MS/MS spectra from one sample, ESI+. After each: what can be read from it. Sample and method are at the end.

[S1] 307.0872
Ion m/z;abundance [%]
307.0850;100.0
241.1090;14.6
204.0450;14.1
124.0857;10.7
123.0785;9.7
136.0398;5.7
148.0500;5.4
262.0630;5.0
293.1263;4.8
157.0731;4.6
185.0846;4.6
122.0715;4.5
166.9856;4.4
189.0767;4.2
Composition C13H15N4O3S+; not identified further. A better scan would help confirm this. Retention 2.2 min.

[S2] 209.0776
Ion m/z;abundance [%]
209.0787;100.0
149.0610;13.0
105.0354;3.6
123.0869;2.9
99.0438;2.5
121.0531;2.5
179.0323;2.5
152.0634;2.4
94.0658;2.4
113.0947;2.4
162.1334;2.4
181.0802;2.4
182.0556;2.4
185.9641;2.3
Tentative composition C9H14NaO4+. A better scan would help confirm this. Retention 2.2 min.

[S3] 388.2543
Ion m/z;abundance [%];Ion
371.2286;100.0;C16H35O9+ (loss of NH3)
133.0863;25.4;C6H13O3+
388.2537;25.3;C16H38NO9+ precursor
89.0592;22.9;C4H9O2+
372.2325;21.6;
177.1126;17.7;C8H17O4+
283.1729;5.2;
Likely Octaethylene glycol, OCCOCCOCCOCCOCCOCCOCCOCCO (C16H34O9, [M+NH4]+). Estimated probability 0.90. Retention 2.3 min.
Candidates for C16H34O9 [M+NH4]+, with the chance of each: Octaethylene glycol, OCCOCCOCCOCCOCCOCCOCCOCCO: 0.90 | something else: 0.10

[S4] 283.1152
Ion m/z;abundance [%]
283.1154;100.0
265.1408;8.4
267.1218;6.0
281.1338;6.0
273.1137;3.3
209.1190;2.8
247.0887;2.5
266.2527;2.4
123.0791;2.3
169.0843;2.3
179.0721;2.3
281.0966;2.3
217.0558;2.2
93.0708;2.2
Tentative composition C12H20NaO6+. Retention 2.2 min.

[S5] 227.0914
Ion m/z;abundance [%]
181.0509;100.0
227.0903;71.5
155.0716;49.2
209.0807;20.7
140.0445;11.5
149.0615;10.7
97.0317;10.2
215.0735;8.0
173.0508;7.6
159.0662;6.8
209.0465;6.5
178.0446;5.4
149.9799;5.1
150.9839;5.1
Ion C11H15O5+, likely [M+H]+ of C11H14O5; structure open. Retention 2.2 min.

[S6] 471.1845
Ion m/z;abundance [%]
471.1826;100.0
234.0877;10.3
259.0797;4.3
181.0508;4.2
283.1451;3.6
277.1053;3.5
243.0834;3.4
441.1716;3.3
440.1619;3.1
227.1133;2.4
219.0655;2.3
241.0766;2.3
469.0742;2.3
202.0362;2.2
Tentative composition C20H32NaO11+. The call may need more than this one scan. Retention 2.3 min.

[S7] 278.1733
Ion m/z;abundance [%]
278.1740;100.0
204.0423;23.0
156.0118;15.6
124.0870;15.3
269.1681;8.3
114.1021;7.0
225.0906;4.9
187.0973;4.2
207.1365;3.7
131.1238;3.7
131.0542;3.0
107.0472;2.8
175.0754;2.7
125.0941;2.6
Small ions: 114.1021 C5H12N3+. Retention 2.3 min.

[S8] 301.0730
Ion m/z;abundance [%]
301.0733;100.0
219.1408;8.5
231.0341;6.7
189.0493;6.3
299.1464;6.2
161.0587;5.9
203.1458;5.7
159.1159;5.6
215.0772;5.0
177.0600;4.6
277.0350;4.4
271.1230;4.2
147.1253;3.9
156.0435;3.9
Tentative composition C16H14ClN2O2+. A better scan would help confirm this. Retention 2.2 min.

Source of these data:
Species: Homo sapiens
Instrument: maXis
Study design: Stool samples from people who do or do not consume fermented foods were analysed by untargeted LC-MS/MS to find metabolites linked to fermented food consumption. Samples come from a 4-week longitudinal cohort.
Run details: material: feces
Title: Danone fermentation study
